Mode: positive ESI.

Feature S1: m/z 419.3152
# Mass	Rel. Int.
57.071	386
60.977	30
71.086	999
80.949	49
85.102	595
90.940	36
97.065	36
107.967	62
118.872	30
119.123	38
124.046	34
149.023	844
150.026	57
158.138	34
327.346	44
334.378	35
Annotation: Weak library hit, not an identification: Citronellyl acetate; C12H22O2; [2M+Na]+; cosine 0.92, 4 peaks. No formula scored well. Fragments with one fitting formula: 85.102 C6H13+, 71.086 C5H11+, 57.071 C4H9+. Elutes at 19.7 min.

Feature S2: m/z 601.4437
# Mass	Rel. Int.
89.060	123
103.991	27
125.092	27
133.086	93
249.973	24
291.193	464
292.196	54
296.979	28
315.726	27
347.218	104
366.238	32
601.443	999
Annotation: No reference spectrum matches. No formula scored well. Fragments with one fitting formula: 133.086 C6H13O3+, 89.060 C4H9O2+. Commonly read as 133.086 (polyethylene glycol unit), 89.060 (polyethylene glycol unit), though other structures fit. Elutes at 19.7 min.

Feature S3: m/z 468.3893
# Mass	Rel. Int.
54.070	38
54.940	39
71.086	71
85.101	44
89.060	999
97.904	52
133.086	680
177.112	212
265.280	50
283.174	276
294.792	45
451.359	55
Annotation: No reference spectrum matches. No formula scored well. Fragments with one fitting formula: 89.060 C4H9O2+, 71.086 C5H11+. Commonly read as 89.060 (polyethylene glycol unit), though other structures fit. Elutes at 19.7 min.

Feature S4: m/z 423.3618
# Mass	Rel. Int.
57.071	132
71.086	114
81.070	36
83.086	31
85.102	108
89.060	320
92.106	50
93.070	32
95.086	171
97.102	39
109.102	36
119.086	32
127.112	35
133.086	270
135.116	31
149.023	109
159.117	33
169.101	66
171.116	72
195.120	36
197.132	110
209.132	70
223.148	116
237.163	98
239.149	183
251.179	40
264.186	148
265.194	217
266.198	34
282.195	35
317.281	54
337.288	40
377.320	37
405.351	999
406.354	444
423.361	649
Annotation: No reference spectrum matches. No formula scored well. Fragments with one fitting formula: 95.086 C7H11+, 89.060 C4H9O2+, 85.102 C6H13+, 71.086 C5H11+, 57.071 C4H9+. Commonly read as 89.060 (polyethylene glycol unit), though other structures fit. Elutes at 19.8 min.

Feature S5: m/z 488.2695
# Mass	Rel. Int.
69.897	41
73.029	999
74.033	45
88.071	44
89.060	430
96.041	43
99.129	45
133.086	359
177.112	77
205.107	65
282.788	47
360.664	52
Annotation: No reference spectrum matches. No formula scored well. Fragments with one fitting formula: 89.060 C4H9O2+, 73.029 C3H5O2+. Commonly read as 89.060 (polyethylene glycol unit), though other structures fit. Elutes at 19.8 min.

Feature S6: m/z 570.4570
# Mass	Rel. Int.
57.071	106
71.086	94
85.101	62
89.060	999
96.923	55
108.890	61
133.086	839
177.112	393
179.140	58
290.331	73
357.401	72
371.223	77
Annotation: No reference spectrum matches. No formula scored well. Fragments with one fitting formula: 89.060 C4H9O2+, 85.101 C6H13+, 71.086 C5H11+, 57.071 C4H9+. Commonly read as 89.060 (polyethylene glycol unit), though other structures fit. Elutes at 19.8 min.

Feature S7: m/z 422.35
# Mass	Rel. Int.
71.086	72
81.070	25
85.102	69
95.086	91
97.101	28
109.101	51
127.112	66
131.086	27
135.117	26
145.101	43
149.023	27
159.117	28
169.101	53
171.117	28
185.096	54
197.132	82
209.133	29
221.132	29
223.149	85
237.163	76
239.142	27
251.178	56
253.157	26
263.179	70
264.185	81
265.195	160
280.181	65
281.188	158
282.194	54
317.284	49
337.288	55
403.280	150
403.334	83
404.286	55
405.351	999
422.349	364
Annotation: Ion formula probably C30H45O+. The selected precursor is its M+1 isotope peak. Elutes at 19.8 min.

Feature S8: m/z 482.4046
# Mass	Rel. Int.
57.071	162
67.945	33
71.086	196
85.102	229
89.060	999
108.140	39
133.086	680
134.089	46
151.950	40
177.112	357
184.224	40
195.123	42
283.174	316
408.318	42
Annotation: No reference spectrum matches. No formula scored well. Fragments with one fitting formula: 89.060 C4H9O2+, 85.102 C6H13+, 71.086 C5H11+, 57.071 C4H9+. Commonly read as 89.060 (polyethylene glycol unit), though other structures fit. Elutes at 19.8 min.

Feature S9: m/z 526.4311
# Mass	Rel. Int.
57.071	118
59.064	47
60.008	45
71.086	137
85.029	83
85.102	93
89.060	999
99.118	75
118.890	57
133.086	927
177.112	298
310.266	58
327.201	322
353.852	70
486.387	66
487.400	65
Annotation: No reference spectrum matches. No formula scored well. Fragments with one fitting formula: 99.118 C7H15+, 89.060 C4H9O2+, 85.102 C6H13+, 85.029 C4H5O2+, 71.086 C5H11+. Commonly read as 89.060 (polyethylene glycol unit), though other structures fit. Elutes at 19.8 min.

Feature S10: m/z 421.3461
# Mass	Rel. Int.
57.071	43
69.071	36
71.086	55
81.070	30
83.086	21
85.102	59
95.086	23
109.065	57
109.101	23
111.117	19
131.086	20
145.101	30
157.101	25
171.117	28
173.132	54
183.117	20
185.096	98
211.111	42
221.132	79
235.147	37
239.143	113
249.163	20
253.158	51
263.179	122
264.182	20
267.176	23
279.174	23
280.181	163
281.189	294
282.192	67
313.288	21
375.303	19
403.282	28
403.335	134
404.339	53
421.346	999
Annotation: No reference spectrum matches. No formula scored well. Fragments with one fitting formula: 171.117 C13H15+, 157.101 C12H13+, 109.065 C7H9O+, 95.086 C7H11+, 85.102 C6H13+, 81.070 C6H9+, 71.086 C5H11+, 69.071 C5H9+. Elutes at 19.9 min.

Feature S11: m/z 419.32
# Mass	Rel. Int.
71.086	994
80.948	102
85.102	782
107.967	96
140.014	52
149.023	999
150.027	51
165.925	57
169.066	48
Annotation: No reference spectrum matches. No formula scored well. Fragments with one fitting formula: 85.102 C6H13+, 71.086 C5H11+. Elutes at 19.9 min.

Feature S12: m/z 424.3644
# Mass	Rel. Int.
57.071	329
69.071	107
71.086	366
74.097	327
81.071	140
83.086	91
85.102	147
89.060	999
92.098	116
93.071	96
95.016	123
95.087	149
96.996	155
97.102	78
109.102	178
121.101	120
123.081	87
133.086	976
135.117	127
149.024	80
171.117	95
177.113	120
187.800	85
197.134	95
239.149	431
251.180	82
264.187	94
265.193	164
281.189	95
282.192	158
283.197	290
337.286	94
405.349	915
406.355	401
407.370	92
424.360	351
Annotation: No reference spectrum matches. No formula scored well. Fragments with one fitting formula: 135.117 C10H15+, 133.086 C6H13O3+, 109.102 C8H13+, 89.060 C4H9O2+, 85.102 C6H13+, 81.071 C6H9+, 74.097 C4H12N+, 71.086 C5H11+. Commonly read as 133.086 (polyethylene glycol unit), 89.060 (polyethylene glycol unit), though other structures fit. Elutes at 19.9 min.

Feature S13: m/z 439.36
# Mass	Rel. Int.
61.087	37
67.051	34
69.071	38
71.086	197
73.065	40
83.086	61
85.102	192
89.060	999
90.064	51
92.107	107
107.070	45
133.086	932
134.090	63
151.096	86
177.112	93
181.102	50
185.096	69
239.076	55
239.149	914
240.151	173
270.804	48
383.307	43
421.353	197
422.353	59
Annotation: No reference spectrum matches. No formula scored well. Fragments with one fitting formula: 89.060 C4H9O2+, 85.102 C6H13+, 83.086 C6H11+, 71.086 C5H11+. Commonly read as 89.060 (polyethylene glycol unit), though other structures fit. Elutes at 20.0 min.

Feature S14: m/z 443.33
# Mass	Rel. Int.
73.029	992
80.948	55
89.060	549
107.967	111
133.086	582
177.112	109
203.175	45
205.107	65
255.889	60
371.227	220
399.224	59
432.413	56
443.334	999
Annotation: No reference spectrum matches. No formula scored well. Fragments with one fitting formula: 89.060 C4H9O2+, 73.029 C3H5O2+. Commonly read as 89.060 (polyethylene glycol unit), though other structures fit. Elutes at 20.0 min.

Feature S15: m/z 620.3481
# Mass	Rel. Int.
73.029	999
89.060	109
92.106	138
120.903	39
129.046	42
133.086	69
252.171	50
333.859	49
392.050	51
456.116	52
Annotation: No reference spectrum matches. No formula scored well. Fragments with one fitting formula: 133.086 C6H13O3+, 89.060 C4H9O2+, 73.029 C3H5O2+. Elutes at 20.1 min.

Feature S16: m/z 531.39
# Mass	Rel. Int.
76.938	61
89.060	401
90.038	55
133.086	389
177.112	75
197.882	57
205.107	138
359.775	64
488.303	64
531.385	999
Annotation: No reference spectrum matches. No formula scored well. Fragments with one fitting formula: 89.060 C4H9O2+. Commonly read as 89.060 (polyethylene glycol unit), though other structures fit. Elutes at 20.1 min.

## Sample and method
Organism or sample type: Theonella swinhoei
MS platform: Q Exactive
Preparation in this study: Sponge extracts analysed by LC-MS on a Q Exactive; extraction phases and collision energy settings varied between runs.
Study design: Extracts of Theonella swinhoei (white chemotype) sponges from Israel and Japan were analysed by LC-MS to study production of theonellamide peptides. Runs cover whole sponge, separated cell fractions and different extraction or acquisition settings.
Project: Theonella swinhoei (white chemotype)
